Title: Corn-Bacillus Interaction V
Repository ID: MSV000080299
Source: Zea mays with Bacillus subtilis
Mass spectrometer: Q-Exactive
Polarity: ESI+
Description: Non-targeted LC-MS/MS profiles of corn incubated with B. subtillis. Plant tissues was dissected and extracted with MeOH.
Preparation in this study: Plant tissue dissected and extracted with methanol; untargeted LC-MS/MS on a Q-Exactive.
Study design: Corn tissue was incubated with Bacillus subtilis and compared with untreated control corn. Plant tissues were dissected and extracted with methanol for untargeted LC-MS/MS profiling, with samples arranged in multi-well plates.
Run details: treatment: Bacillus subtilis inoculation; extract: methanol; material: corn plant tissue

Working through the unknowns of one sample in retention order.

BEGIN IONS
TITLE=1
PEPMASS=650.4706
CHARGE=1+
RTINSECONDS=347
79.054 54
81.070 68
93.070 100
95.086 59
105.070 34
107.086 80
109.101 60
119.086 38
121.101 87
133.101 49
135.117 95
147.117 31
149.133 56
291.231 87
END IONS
By mass alone: 149.133 C11H17+, 147.117 C11H15+, 135.117 C10H15+, 119.086 C9H11+, 109.101 C8H13+, 107.086 C8H11+, 105.070 C8H9+, 95.086 C7H11+, 93.070 C7H9+, 81.070 C6H9+, 79.054 C6H7+. Formula: undetermined. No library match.

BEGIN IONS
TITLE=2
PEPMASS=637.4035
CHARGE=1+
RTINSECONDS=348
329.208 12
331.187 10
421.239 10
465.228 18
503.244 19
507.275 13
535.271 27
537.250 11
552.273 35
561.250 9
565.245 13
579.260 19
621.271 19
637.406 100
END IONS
Formula: undetermined. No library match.

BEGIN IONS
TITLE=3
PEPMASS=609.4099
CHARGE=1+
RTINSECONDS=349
79.055 9 C6H7+
81.070 11 C6H9+
93.070 10 C7H9+
95.086 10 C7H11+
105.070 9 C8H9+
107.086 14 C8H11+
119.086 10 C9H11+
133.101 10
145.101 7 C11H13+
147.117 8 C11H15+
253.180 7 C15H25O3+
275.201 26 C18H27O2+
276.203 10
609.413 100 C31H62O9P+ precursor
END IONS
Likely formula C31H61O9P ([M+H]+, ion C31H62O9P+). Likely class: Glycerophospholipids. A better scan would help confirm this.
Ranked candidates for C31H61O9P [M+H]+: 13% CCCCCCCCCCCCCCCC(=O)OCC(COP(=O)(O)OC)OC(=O)CCCCCCCCCCO (in silico); 87% none of these

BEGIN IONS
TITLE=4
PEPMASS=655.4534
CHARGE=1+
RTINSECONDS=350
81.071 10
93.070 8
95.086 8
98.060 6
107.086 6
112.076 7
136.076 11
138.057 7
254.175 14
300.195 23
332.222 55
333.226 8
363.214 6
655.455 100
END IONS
By mass alone: 136.076 C8H10NO+, 107.086 C8H11+, 95.086 C7H11+, 93.070 C7H9+. Often a marker: 136.076 (tyrosine immonium); isomers are possible. Tentative formulas, best first: C35H63N2O9+ (score 0.33, explains 87%). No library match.

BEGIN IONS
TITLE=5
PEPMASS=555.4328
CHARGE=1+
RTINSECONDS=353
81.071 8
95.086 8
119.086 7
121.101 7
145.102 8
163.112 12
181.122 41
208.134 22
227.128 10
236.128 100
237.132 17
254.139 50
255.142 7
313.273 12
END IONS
By mass alone: 163.112 C11H15O+, 145.102 C11H13+, 119.086 C9H11+, 95.086 C7H11+, 81.071 C6H9+. Formula: undetermined. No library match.

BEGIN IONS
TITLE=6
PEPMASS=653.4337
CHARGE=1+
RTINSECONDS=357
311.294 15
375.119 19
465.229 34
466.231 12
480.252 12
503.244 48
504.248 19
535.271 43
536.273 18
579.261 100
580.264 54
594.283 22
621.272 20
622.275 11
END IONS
Formula: undetermined. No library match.

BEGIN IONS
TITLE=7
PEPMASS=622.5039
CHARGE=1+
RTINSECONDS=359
81.070 31 C6H9+
93.070 32 C7H9+
95.086 28 C7H11+
97.101 30 C7H13+
99.080 29 C6H11O+
107.086 30 C8H11+
109.101 26 C8H13+
121.101 22
125.096 40 C8H13O+
135.117 25 C10H15+
151.112 23 C10H15O+
203.128 49 C10H19O4+
277.216 100 C18H29O2+
309.242 27 C19H33O3+
END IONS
Tentative composition C37H68NO6+.

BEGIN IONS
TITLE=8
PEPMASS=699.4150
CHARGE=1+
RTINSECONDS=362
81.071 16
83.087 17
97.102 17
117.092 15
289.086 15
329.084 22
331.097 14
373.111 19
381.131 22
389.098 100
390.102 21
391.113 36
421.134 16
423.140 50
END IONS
By mass alone: 81.071 C6H9+. Formula: undetermined. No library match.

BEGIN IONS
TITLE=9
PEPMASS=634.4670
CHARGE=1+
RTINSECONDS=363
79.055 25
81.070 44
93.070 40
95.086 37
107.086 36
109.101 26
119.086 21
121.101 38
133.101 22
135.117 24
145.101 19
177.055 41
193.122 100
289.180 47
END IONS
Tentative formulas, best first: C37H64NO7+ (score 0.79, explains 92%). If C37H64NO7+: assigned ions: 289.180 C18H25O3+, 193.122 C12H17O2+, 177.055 C10H9O3+, 145.101 C11H13+, 135.117 C10H15+, 119.086 C9H11+, 109.101 C8H13+, 107.086 C8H11+, 95.086 C7H11+, 93.070 C7H9+, 81.070 C6H9+, 79.055 C6H7+. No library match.

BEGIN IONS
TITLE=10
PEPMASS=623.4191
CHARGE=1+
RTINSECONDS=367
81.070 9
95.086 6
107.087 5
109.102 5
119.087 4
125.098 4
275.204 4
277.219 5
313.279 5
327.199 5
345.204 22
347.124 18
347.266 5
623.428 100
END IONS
By mass alone: 95.086 C7H11+, 81.070 C6H9+. Formula: undetermined. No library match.

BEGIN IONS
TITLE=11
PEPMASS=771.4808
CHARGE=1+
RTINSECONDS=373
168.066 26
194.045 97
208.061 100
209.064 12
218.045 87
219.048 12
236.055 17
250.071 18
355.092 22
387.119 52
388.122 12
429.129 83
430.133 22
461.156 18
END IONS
Formula: undetermined. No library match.

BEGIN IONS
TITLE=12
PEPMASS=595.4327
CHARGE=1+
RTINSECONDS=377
75.045 28 C3H7O2+
81.071 19 C6H9+
105.071 16
119.087 21
121.102 22
135.118 10 C10H15+
145.103 19
147.118 19
159.119 18
210.080 19 C13H10N2O+•
242.105 22 C14H14N2O2+•
256.102 29
302.103 32 C16H16NO5+
595.431 100 C33H59N2O7+ precursor
END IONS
Tentative composition C33H59N2O7+.

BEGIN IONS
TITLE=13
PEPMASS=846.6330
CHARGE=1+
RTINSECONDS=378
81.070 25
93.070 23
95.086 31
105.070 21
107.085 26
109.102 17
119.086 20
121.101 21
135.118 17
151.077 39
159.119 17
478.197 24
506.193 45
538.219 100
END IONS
By mass alone: 119.086 C9H11+, 107.085 C8H11+, 105.070 C8H9+, 95.086 C7H11+, 93.070 C7H9+, 81.070 C6H9+. Formula: undetermined. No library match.

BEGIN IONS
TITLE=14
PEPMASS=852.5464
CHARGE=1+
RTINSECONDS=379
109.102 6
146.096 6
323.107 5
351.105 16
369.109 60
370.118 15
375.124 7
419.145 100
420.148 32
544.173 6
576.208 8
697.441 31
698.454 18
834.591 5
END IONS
By mass alone: 146.096 C10H12N+, 109.102 C8H13+. Formula: undetermined. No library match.

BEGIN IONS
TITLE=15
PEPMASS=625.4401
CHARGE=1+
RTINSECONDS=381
81.071 5 C6H9+
83.086 9 C6H11+
109.102 4
135.082 5
273.189 4
303.138 12
305.211 22 C19H29O3+
306.220 10 C19H30O3+•
317.118 5
327.197 7 C21H27O3+
345.204 100 C19H30NaO4+
346.208 26
347.219 30 C19H32NaO4+
625.444 93 C37H62NaO6+ precursor
END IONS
Likely formula C37H62O6 ([M+Na]+, ion C37H62NaO6+). Another ion of the same compound would help confirm this.
